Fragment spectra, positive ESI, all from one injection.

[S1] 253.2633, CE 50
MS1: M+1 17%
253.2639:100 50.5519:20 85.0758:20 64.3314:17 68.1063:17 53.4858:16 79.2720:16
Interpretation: Ion formula probably C16H33N2+. A better scan would help confirm this. RT 4.1 min.

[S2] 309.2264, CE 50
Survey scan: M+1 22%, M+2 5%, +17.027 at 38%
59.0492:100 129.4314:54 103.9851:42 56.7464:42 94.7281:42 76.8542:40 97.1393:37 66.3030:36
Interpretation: The ion is C15H33O6+. A better scan would help confirm this. Some main peaks are unassigned, so the spectrum may be mixed. RT 4.1 min.

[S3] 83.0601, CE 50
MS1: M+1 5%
42.0337:100[C2H4N+ (C2H3N lost)] 83.0602:22[C4H7N2+ (precursor)] 58.3511:3 78.7728:2 73.8976:2
Interpretation: The ion is C4H7N2+. A better scan would help confirm this. Confidence 0.98. RT 4.1 min.

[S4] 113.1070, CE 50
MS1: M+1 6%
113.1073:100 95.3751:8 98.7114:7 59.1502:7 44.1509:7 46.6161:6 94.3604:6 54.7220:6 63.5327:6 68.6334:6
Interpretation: The ion is C6H13N2+. A better scan would help confirm this. RT 4.1 min.

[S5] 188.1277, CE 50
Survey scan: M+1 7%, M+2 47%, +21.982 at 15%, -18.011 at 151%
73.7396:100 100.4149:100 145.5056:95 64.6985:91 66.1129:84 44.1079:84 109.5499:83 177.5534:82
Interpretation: Ion formula probably C9H18NO3+. This ion alone may not settle the call. Some main peaks are unassigned, so the spectrum may be mixed. RT 4.1 min.

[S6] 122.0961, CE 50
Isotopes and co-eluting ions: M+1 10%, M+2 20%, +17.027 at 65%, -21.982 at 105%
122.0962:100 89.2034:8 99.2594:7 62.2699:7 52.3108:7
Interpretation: Ion formula probably C8H12N+. A better scan would help confirm this. RT 4.1 min.

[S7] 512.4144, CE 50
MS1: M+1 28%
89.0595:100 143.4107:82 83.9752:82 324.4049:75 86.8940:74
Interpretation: Ion formula probably C26H58NO8+. A better scan would help confirm this. Some main peaks are unassigned, so the spectrum may be mixed. RT 4.1 min.

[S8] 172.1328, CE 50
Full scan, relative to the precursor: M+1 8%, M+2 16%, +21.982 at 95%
67.0542:100[C5H7+ (C4H11NO2 lost)] 109.1012:95[C8H13+ (CH5NO2 lost)] 41.6529:33 107.0857:33[C8H11+ (CH7NO2 lost)] 69.8696:31
Interpretation: The ion is C9H18NO2+. Confidence 0.99. RT 4.2 min.

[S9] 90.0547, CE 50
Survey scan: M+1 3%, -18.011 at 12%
44.0494:100[C2H6N+ (CH2O2 lost)] 72.0808:27 80.7513:8 65.8402:8 49.4045:8
Interpretation: Tentatively Alanine, CC(N)C(=O)O (C3H7NO2, [M+H]+). Class: Carboxylic acids and derivatives. Confidence 0.51. RT 4.2 min.
Possible structures for C3H7NO2 [M+H]+ (probability): Alanine, CC(N)C(=O)O: 51%; Sarcosine, CNCC(=O)O: 13%; none of these: 36%

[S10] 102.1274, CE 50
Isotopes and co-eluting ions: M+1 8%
102.1276:100[C6H16N+ (precursor)] 58.0651:9[C3H8N+ (C3H8 lost)] 74.0963:9[C4H12N+ (C2H4 lost)] 80.9187:7 55.9112:6
Interpretation: C6H16N+; most likely C6H15N as [M+H]+. No structure assigned. Class: Organonitrogen compounds. Confidence 0.73. RT 4.2 min.
Possible structures for C6H15N [M+H]+ (probability): Triethylamine, CCN(CC)CC: 30%; hexylamine, CCCCCCN: 13%; methanidyl(pentan-2-yl)azanium, [CH2-][NH2+]C(C)CCC: 5%; none of these: 52%

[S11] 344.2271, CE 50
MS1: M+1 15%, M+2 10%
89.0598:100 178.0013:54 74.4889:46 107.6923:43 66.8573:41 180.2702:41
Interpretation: Ion formula probably C14H34NO8+. A better scan would help confirm this. Some main peaks are unassigned, so the spectrum may be mixed. RT 4.2 min.

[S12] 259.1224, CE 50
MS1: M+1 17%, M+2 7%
167.0735:100[C12H9N+•] 259.1223:39[C18H15N2+ (precursor)] 254.2917:27 220.8875:24
Interpretation: Ion formula probably C18H15N2+. A better scan would help confirm this. Confidence 0.85. RT 4.2 min.

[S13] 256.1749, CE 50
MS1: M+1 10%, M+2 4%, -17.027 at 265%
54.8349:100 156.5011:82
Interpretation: The ion is C10H26NO6+. This ion alone may not settle the call. Some main peaks are unassigned, so the spectrum may be mixed. RT 4.2 min.

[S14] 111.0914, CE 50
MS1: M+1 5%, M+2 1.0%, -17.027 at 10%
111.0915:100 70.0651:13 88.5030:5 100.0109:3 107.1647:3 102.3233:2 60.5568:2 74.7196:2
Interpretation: The ion is C6H11N2+. A better scan would help confirm this. RT 4.2 min.

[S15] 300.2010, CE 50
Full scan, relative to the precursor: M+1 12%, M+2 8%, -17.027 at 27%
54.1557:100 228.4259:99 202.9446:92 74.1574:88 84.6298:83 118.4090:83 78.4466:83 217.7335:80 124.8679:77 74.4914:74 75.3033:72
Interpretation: Ion formula probably C12H30NO7+. A better scan would help confirm this. Some main peaks are unassigned, so the spectrum may be mixed. RT 4.2 min.

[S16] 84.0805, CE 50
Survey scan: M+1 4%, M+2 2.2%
42.0338:100[C2H4N+ (C3H6 lost)] 42.1413:25 44.9177:23 46.5818:22 57.8229:20
Interpretation: Ion formula probably C5H10N+. Possibly formed in the source. Confidence 0.85. RT 4.2 min.

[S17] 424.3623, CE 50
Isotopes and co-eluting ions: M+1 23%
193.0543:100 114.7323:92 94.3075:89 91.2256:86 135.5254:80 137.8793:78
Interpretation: Ion formula probably C22H50NO6+. A better scan would help confirm this. Some main peaks are unassigned, so the spectrum may be mixed. RT 4.2 min.

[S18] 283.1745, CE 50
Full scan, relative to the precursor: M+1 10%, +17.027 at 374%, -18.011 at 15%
89.0597:100[C4H9O2+ (C8H18O5 lost)] 232.1732:38 184.8577:31 68.9537:29
Interpretation: Ion formula probably C12H27O7+. Confidence 0.68. RT 4.2 min.
Possible structures for C12H26O7 [M+H]+ (probability): Hexaethylene glycol, OCCOCCOCCOCCOCCOCCO: 32%; none of these: 68%

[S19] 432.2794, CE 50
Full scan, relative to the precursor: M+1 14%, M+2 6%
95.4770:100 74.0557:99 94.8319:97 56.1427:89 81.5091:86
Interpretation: Ion formula probably C18H42NO10+. A better scan would help confirm this. Some main peaks are unassigned, so the spectrum may be mixed. RT 4.2 min.

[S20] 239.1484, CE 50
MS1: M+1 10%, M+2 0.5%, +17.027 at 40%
89.0596:100[C4H9O2+ (C6H14O4 lost)] 133.0870:20 127.6778:14 168.6568:12 96.2720:11 67.4187:11 156.4040:11 102.9934:11
Interpretation: The ion is C10H23O6+. Confidence 0.97. RT 4.2 min.
Possible structures for C10H22O6 [M+H]+ (probability): pentaethylene glycol, OCCOCCOCCOCCOCCO: 36%; none of these: 64%

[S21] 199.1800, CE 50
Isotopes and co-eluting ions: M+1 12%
74.0964:100[C4H12N+ (C7H11NO lost)] 100.0755:33[C5H10NO+ (C6H13N lost)] 118.3035:21 68.6732:20 73.5647:19
Interpretation: C11H23N2O+; most likely C11H22N2O as [M+H]+. No structure assigned. Class: Organic carbonic acids and derivatives. Confidence 0.89. RT 4.2 min.
Possible structures for C11H22N2O [M+H]+ (probability): 3-cyclohexyl-1,1-diethylurea, CCN(CC)C(=O)NC1CCCCC1: 22%; none of these: 78%

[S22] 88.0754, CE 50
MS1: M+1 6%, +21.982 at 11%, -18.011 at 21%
88.0755:100[C4H10NO+ (precursor)] 70.0653:29[C4H8N+ (H2O lost)] 77.5272:12 64.4052:11
Interpretation: C4H10NO+; most likely C4H9NO as [M+H]+. No structure assigned. A better scan would help confirm this. Confidence 0.82. RT 4.2 min.
Possible structures for C4H9NO [M+H]+ (probability): Dimethylacetamide, CC(=O)N(C)C: 22%; 3-aminobutan-2-one, CC(=O)C(C)N: 6%; pyrrolidin-3-ol, OC1CCNC1: 3%; 2-(1-Aziridinyl)ethanol, OCCN1CC1: 3%; none of these: 66%

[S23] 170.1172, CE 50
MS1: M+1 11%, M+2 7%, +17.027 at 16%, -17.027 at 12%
55.0541:100[C4H7+ (C5H9NO2 lost)] 83.0856:67[C6H11+ (C3H5NO2 lost)] 41.6808:61
Interpretation: The ion is C9H16NO2+. Confidence 0.99. RT 4.2 min.

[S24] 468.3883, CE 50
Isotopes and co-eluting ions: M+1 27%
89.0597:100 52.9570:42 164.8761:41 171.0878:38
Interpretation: The ion is C24H54NO7+. A better scan would help confirm this. RT 4.2 min.

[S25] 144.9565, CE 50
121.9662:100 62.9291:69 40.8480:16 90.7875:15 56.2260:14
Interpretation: Likely inorganic or metal-containing ion. A better scan would help confirm this. Confidence 0.78. The spectrum may be mixed. RT 4.2 min.

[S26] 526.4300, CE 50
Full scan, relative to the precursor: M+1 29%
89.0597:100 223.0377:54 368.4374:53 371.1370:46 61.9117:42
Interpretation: Ion formula probably C27H60NO8+. A better scan would help confirm this. RT 4.2 min.

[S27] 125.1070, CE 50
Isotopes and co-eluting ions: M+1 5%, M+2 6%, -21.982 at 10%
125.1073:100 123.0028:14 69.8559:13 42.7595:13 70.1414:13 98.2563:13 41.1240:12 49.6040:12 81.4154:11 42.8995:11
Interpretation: Ion formula probably C7H13N2+. This ion alone may not settle the call. Some main peaks are unassigned, so the spectrum may be mixed. RT 4.2 min.

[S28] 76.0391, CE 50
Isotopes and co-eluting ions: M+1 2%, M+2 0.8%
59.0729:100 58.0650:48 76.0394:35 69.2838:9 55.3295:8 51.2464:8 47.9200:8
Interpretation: The ion is C2H6NO2+. A better scan would help confirm this. RT 4.2 min.

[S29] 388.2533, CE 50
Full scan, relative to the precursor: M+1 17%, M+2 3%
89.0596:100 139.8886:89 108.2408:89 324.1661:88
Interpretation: Tentatively Octaethylene glycol, OCCOCCOCCOCCOCCOCCOCCOCCO (C16H34O9, [M+NH4]+). Some main peaks are unassigned, so the spectrum may be mixed. RT 4.2 min.

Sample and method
Acquired on: Thermo Orbitrap Exploris 240
Run type: blank
Data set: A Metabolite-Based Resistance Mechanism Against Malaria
